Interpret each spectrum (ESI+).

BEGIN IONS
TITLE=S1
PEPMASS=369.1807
55.059 21
83.051 102
128.061 16
129.072 20
133.065 26
145.108 11
147.115 39
155.088 26
173.096 16
175.018 69
227.049 70
257.057 140 C13H9N2O4+ loss of C8H16
309.172 11
309.187 21
313.120 999 C17H17N2O4+ loss of C4H8
352.282 11
369.183 721 precursor
END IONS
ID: Tentative composition C21H25N2O4+. Confidence 0.73. It comes off at 48 s.

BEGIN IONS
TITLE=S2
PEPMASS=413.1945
69.038 36
81.032 29
83.052 43
85.028 22
105.073 76
107.081 24
111.047 59
119.088 57
129.055 40
133.066 999 C9H9O+
135.081 51 C9H11O+
142.084 14
157.100 22
181.105 16
205.088 17
261.117 38
263.127 366 C15H19O4+ loss of C9H10O2
279.125 752 C15H19O5+ loss of C9H10O
367.303 34
395.183 169
395.320 12
413.196 888 precursor
END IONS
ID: C24H29O6+; most likely C24H28O6 as [M+H]+. No structure assigned. Confidence 0.89. It comes off at 48 s.

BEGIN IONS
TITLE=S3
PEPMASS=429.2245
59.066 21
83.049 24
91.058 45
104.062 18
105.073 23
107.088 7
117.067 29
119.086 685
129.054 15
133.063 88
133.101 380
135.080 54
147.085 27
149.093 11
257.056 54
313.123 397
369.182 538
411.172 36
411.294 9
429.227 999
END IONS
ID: Small ions: 133.101 C10H13+, 119.086 C9H11+. It comes off at 48 s.

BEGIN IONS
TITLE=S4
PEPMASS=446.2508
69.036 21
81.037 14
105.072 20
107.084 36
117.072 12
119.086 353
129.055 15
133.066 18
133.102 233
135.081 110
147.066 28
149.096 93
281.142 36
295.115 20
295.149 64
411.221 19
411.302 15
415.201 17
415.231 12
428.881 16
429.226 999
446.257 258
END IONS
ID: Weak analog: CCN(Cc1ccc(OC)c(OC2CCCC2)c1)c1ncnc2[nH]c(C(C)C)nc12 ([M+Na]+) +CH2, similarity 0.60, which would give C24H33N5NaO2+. Tentative formulas, best first: C20H36N3O8+ (73% of fragment height); C26H34F2NO3+ (77% of fragment height). Precursor loses NH3 to 429.226. Small ions: 133.102 C10H13+, 119.086 C9H11+. It comes off at 50 s.

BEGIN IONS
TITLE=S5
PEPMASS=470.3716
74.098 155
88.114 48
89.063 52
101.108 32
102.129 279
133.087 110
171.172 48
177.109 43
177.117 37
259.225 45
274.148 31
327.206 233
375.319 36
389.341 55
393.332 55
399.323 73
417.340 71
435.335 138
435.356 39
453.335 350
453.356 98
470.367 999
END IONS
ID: Tentative composition C23H52NO8+. A better scan would help confirm this. It comes off at 50 s.

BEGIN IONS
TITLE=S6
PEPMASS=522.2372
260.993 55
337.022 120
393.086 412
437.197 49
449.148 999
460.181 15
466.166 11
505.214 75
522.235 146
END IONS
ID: Unassigned. It comes off at 51 s.

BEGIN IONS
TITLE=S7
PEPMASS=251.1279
77.041 33
79.054 35
103.052 16
105.071 192
130.974 32
133.066 999 C9H9O+ loss of C5H10O3
133.091 16
149.023 183 C8H5O3+ loss of C6H14O
151.075 17
177.061 56
209.109 60
236.122 21
251.127 279 precursor
END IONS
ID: C14H19O4+; most likely C14H18O4 as [M+H]+. No structure assigned. A better scan would help confirm this. Confidence 0.72. It comes off at 52 s.
Structure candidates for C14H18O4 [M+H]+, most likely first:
  2-methylpropanoyloxymethyl 4-ethylbenzoate, CCc1ccc(C(=O)OCOC(=O)C(C)C)cc1, p=0.11
  not listed, p=0.89

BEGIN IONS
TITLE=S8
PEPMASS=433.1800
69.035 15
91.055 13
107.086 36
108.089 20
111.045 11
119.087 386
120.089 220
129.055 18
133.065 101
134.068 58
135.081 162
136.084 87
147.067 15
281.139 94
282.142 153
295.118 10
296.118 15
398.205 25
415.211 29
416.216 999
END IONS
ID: Small ions: 135.081 C9H11O+, 119.087 C9H11+. It comes off at 53 s.

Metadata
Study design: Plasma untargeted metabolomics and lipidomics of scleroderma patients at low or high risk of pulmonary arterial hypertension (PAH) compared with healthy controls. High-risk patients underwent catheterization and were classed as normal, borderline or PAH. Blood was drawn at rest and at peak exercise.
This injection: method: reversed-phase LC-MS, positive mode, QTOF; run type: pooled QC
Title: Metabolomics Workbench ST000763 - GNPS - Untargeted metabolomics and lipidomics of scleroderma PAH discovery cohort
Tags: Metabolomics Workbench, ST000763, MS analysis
